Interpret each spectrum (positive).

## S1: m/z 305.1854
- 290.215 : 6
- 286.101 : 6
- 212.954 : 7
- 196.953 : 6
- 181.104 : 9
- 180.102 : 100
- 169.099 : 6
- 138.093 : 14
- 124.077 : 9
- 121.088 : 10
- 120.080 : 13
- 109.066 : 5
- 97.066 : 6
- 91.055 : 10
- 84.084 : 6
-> Likely formula C17H24N2O3 ([M+H]+, ion C17H25N2O3+). A better scan would help confirm this. Confidence 0.74. Observed at 4.2 min.
Fragment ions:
  180.102 C10H14NO2+
  121.088 C8H11N+•
  120.080 C8H10N+
  97.066 C6H9O+
  91.055 C7H7+

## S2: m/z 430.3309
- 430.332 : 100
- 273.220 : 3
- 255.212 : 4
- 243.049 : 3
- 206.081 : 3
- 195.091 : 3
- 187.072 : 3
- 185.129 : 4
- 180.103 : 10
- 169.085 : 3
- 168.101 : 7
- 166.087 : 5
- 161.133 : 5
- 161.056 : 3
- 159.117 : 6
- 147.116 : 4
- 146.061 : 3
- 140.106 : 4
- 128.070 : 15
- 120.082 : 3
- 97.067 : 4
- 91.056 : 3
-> Best ion formula, uncertain: C27H44NO3+. Confidence 0.80. Observed at 4.2 min.
Fragment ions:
  430.332 C27H44NO3+ precursor
  273.220 C19H29O+
  206.081 C11H12NO3+
  169.085 C9H13O3+
  168.101 C9H14NO2+
  166.087 C9H12NO2+
  161.133 C12H17+
  159.117 C12H15+
  147.116 C11H15+
  146.061 C9H8NO+
  140.106 C8H14NO+
  128.070 C6H10NO2+
  120.082 C8H10N+

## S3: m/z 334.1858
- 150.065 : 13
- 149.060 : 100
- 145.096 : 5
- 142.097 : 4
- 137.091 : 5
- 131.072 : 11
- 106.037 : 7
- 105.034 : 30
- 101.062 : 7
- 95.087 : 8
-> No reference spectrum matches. Candidate ion formulas, none certain: C15H28NO7+ 0.27. Observed at 4.3 min.

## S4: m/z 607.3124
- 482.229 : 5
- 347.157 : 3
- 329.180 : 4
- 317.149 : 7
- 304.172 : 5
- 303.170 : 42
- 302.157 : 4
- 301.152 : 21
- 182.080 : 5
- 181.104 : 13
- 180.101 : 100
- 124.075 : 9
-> Likely formula C33H42N4O7 ([M+H]+, ion C33H43N4O7+). Class: Tetrapyrroles and derivatives. Confidence 0.87. Observed at 4.4 min.
Fragment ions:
  482.229 C26H32N3O6+
  317.149 C17H21N2O4+
  303.170 C17H23N2O3+
  180.101 C10H14NO2+
  124.075 C7H10NO+

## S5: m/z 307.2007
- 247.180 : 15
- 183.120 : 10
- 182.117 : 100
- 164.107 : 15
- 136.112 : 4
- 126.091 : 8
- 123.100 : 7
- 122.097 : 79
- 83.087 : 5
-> Best ion formula, uncertain: C17H27N2O3+. Confidence 0.51. Observed at 4.4 min.
Fragment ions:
  247.180 C15H23N2O+ loss of C2H4O2
  182.117 C10H16NO2+
  164.107 C10H14NO+
  126.091 C7H12NO+
  122.097 C8H12N+

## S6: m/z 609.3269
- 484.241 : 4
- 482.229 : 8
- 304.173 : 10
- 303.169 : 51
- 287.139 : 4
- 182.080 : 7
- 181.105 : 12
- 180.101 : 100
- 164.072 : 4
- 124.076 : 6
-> Likely formula C33H44N4O7 ([M+H]+, ion C33H45N4O7+). Class: Tetrapyrroles and derivatives. Confidence 0.87. Observed at 4.5 min.
Fragment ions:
  482.229 C26H32N3O6+
  303.169 C17H23N2O3+
  182.080 C9H12NO3+
  180.101 C10H14NO2+
  124.076 C7H10NO+
Structure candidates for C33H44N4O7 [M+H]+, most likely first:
  CCC1=C(C)C(Cc2[nH]c(Cc3[nH]c(CC4NC(=O)C(C)=C4CCO)c(C)c3CCC(=O)O)c(CCC(=O)O)c2C)NC1=O 0.30
  CC=C1C(=O)NC(Cc2[nH]c(Cc3[nH]c(=CC4NC(=O)C(C)C4CC)c(=CO)c3CCC(=O)O)c(CCC(=O)O)c2C)C1C 0.04
  CCC1C(=O)NC(Cc2[nH]c(Cc3[nH]c(C=C4NC(=O)C(C)C4CC)c(C)c3CCC(=O)O)c(CCC(=O)O)c2C)C1=CO 0.04
  not listed 0.62

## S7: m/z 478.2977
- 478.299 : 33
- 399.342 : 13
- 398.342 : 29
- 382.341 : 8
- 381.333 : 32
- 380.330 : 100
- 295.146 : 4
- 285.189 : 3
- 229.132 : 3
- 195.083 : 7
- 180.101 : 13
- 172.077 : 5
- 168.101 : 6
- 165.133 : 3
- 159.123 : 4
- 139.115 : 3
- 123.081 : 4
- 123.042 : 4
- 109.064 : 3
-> Best ion formula, uncertain: C27H44NO4S+. Class: Steroids and steroid derivatives. Confidence 0.63. Observed at 4.5 min.
Fragment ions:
  478.299 C27H44NO4S+ precursor
  398.342 C27H44NO+ loss of SO3
  380.330 C27H42N+ loss of H2O4S
  195.083 C11H15OS+
  168.101 C9H14NO2+
  123.081 C8H11O+

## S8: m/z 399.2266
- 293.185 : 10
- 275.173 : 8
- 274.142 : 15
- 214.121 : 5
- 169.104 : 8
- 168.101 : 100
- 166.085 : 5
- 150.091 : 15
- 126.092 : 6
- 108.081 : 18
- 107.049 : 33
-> Likely formula C23H30N2O4 ([M+H]+, ion C23H31N2O4+). Confidence 0.85. Observed at 4.6 min.
Fragment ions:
  293.185 C16H25N2O3+
  168.101 C9H14NO2+
  166.085 C9H12NO2+
  150.091 C9H12NO+
  108.081 C7H10N+
  107.049 C7H7O+

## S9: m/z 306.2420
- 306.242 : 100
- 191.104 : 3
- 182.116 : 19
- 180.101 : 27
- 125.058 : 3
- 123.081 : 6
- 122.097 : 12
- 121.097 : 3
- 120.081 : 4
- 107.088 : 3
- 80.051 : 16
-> The ion is C19H32NO2+. A better scan would help confirm this. Observed at 4.6 min.

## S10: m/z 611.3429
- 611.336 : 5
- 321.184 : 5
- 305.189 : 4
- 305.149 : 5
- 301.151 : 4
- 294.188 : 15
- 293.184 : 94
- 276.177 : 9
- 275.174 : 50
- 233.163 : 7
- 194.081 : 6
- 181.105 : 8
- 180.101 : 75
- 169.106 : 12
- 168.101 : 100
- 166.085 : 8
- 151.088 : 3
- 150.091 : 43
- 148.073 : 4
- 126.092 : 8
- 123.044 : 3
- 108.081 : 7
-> Best ion formula, uncertain: C33H47N4O7+. Confidence 0.85. Observed at 4.8 min.
Fragment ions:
  611.336 C33H47N4O7+ precursor
  321.184 C22H25O2+
  305.189 C22H25O+
  305.149 C16H21N2O4+
  194.081 C10H12NO3+
  180.101 C10H14NO2+
  168.101 C9H14NO2+
  166.085 C9H12NO2+
  150.091 C9H12NO+
  126.092 C7H12NO+
  108.081 C7H10N+

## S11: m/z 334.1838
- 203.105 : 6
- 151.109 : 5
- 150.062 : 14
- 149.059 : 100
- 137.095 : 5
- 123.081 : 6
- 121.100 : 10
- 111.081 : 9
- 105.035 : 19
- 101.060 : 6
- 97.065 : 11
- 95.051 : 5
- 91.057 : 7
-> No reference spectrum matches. No formula scored well. Fragments with one fitting formula: 123.081 C8H11O+, 121.100 C9H13+, 111.081 C7H11O+, 101.060 C5H9O2+, 97.065 C6H9O+. Observed at 5.0 min.

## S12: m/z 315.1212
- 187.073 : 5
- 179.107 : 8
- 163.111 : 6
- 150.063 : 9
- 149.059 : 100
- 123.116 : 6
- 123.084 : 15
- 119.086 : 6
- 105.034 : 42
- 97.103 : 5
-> [M+H]+ of C18H18O5; best candidate, uncertain: Diethylene glycol dibenzoate, O=C(OCCOCCOC(=O)c1ccccc1)c1ccccc1. A better scan would help confirm this. Confidence 0.65. Observed at 5.0 min.
Fragment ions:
  179.107 C11H15O2+
  163.111 C11H15O+
  149.059 C9H9O2+
  119.086 C9H11+
Structure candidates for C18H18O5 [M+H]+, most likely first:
  Diethylene glycol dibenzoate, O=C(OCCOCCOC(=O)c1ccccc1)c1ccccc1 0.65
  not listed 0.35

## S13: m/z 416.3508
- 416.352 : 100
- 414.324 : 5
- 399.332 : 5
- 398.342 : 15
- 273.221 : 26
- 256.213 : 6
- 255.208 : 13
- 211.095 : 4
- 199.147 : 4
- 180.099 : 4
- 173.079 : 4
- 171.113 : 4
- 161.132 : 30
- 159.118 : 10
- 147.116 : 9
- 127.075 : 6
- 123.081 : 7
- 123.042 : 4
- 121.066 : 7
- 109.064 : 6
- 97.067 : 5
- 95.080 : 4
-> [M+H]+ of C27H45NO2; best candidate, uncertain: Tomatidine, CC1CCC2(NC1)OC1CC3C4CCC5CC(O)CCC5(C)C4CCC3(C)C1C2C. Confidence 0.58. Observed at 5.0 min.
Fragment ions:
  416.352 C27H46NO2+ precursor
  398.342 C27H44NO+ loss of H2O
  273.221 C19H29O+
  161.132 C12H17+
  147.116 C11H15+
  127.075 C7H11O2+
  123.081 C8H11O+
  121.066 C8H9O+
  109.064 C7H9O+
Structure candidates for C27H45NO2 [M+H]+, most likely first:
  Tomatidine, CC1CCC2(NC1)OC1CC3C4CCC5CC(O)CCC5(C)C4CCC3(C)C1C2C 0.58
  C=C(CN)CCC1OC2CC3C4CCC5CC(O)CCC5(C)C4CCC3(C)C2C1C 0.08
  not listed 0.34

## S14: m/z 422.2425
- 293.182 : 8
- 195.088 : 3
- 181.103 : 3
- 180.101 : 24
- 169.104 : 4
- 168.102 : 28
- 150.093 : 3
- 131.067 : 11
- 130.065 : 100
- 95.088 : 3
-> Likely formula C25H31N3O3 ([M+H]+, ion C25H32N3O3+). Confidence 0.89. Observed at 5.1 min.
Fragment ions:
  180.101 C10H14NO2+
  168.102 C9H14NO2+
  130.065 C9H8N+

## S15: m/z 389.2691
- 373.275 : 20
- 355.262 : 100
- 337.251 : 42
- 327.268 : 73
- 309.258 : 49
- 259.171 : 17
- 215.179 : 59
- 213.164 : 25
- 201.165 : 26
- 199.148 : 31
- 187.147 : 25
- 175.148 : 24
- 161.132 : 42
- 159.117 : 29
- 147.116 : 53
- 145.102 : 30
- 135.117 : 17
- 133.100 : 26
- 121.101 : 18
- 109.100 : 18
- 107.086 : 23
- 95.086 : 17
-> Best ion formula, uncertain: C24H37O4+. Confidence 0.74. Observed at 5.5 min.
Fragment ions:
  327.268 C23H35O+ loss of CH2O3
  309.258 C23H33+ loss of CH4O4
  215.179 C16H23+
  213.164 C16H21+
  199.148 C15H19+
  175.148 C13H19+
  161.132 C12H17+
  159.117 C12H15+
  147.116 C11H15+
  145.102 C11H13+
  135.117 C10H15+
  133.100 C10H13+
  121.101 C9H13+
  109.100 C8H13+
  107.086 C8H11+
  95.086 C7H11+

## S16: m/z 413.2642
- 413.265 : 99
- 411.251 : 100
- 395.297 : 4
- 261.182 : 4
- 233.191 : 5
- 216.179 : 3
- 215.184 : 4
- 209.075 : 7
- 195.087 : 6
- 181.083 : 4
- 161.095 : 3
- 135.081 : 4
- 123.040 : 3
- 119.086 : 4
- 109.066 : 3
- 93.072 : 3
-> The ion is C24H38NaO4+. A better scan would help confirm this. Observed at 5.8 min.

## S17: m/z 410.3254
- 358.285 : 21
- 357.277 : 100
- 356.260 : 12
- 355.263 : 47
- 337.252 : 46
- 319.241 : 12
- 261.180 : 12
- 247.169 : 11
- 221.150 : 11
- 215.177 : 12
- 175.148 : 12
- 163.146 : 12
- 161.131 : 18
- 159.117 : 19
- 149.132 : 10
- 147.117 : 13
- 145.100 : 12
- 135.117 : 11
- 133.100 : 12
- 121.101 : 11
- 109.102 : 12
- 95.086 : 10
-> [M+NH4]+ of C24H40O4; probably Deoxycholic acid, CC(CCC(=O)O)C1CCC2C3CCC4CC(O)CCC4(C)C3CC(O)C12C or a near isomer. Observed at 6.0 min.

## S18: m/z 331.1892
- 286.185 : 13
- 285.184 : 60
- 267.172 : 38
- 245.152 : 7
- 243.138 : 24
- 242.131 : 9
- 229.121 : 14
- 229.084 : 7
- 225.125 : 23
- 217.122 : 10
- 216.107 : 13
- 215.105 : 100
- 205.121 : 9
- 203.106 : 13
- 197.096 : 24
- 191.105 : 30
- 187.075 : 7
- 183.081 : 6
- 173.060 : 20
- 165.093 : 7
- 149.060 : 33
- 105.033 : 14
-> [M+H]+ of C20H26O4; best candidate, uncertain: Carnosol, CC(C)c1cc2c(c(O)c1O)C13CCCC(C)(C)C1CC2OC3=O. Class: Prenol lipids. Confidence 0.62. Observed at 6.1 min.
Fragment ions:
  285.184 C19H25O2+ loss of CH2O2
  243.138 C16H19O2+ loss of C4H8O2
  217.122 C14H17O2+
  215.105 C14H15O2+
  203.106 C13H15O2+
  197.096 C14H13O+
  187.075 C12H11O2+
  183.081 C13H11O+
  173.060 C11H9O2+
  149.060 C9H9O2+
  105.033 C7H5O+
Structure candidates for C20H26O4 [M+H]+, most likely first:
  Carnosol, CC(C)c1cc2c(c(O)c1O)C13CCCC(C)(C)C1CC2OC3=O 0.62
  CC(C)c1cc2c(c(O)c1O)C1C3CCC(C)(C)C1CC2OC3=O 0.05
  CC(C)c1cc(O)c2c(c1O)C1CC3C(C)(C)CCCC23C(=O)O1 0.04
  CC(C)C1=CC(=O)C2=C(CCC3C(C)(C)CCCC23C(=O)O)C1=O 0.03
  not listed 0.26

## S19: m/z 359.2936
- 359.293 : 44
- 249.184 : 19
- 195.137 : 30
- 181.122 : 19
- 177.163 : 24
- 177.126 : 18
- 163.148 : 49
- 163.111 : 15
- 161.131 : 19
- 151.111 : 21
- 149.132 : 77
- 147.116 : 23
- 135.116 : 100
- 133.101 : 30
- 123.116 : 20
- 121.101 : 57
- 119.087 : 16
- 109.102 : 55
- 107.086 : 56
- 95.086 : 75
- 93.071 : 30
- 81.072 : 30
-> [M+H-H2O]+ of C24H40O3; best candidate, uncertain: Lithocholic acid, CC(CCC(=O)O)C1CCC2C3CCC4CC(O)CCC4(C)C3CCC12C. Class: Steroids and steroid derivatives. Confidence 0.60. Observed at 6.9 min.
Fragment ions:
  359.293 C24H39O2+ precursor
  249.184 C16H25O2+
  181.122 C11H17O2+
  177.163 C13H21+
  177.126 C12H17O+
  163.148 C12H19+
  163.111 C11H15O+
  151.111 C10H15O+
  149.132 C11H17+
  147.116 C11H15+
  135.116 C10H15+
  133.101 C10H13+
  123.116 C9H15+
  121.101 C9H13+
  109.102 C8H13+
  95.086 C7H11+
Structure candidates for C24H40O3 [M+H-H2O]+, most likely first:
  Lithocholic acid, CC(CCC(=O)O)C1CCC2C3CCC4CC(O)CCC4(C)C3CCC12C 0.60
  CC(CCC(=O)O)C1CCC2C3CCC4CCCC(O)C4(C)C3CCC12C 0.04
  7alpha-Hydroxy-5beta-cholan-24-oic Acid, CC(CCC(=O)O)C1CCC2C3C(O)CC4CCCCC4(C)C3CCC12C 0.03
  not listed 0.33

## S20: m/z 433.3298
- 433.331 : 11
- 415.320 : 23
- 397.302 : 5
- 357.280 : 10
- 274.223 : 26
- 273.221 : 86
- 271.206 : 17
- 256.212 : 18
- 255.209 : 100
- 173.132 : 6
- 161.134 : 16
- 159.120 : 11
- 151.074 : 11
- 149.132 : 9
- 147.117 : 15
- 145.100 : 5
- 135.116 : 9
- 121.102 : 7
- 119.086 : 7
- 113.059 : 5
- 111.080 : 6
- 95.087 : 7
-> Likely formula C27H44O4 ([M+H]+, ion C27H45O4+). Observed at 7.0 min.

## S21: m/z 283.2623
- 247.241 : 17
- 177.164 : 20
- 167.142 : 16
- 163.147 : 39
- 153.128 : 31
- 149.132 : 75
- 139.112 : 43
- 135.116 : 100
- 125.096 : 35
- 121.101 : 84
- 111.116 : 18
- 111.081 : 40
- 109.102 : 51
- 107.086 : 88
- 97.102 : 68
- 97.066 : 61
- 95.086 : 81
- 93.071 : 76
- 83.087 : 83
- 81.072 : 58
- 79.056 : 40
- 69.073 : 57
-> Likely formula C18H34O2 ([M+H]+, ion C18H35O2+). Class: Fatty Acyls. Confidence 0.86. Observed at 7.2 min.
Fragment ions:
  247.241 C18H31+ loss of 2 H2O
  153.128 C10H17O+
  149.132 C11H17+
  139.112 C9H15O+
  135.116 C10H15+
  125.096 C8H13O+
  121.101 C9H13+
  111.116 C8H15+
  111.081 C7H11O+
  109.102 C8H13+
  107.086 C8H11+
  97.102 C7H13+

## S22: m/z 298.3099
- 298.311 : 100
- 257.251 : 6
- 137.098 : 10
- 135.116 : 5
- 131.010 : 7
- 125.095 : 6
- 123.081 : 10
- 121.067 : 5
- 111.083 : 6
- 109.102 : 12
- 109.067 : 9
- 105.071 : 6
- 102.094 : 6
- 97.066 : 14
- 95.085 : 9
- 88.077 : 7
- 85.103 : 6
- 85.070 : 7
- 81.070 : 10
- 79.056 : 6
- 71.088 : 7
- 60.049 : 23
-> Best ion formula, uncertain: C19H40NO+. A better scan would help confirm this. Observed at 8.7 min.

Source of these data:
Sample origin: Homo sapiens
Mass spectrometer: maXis
Preparation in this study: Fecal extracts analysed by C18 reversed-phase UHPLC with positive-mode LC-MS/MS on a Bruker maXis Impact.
Treatment: baseline before ketone supplementation
Method: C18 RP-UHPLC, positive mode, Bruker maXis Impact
Time: baseline
Material: feces
Data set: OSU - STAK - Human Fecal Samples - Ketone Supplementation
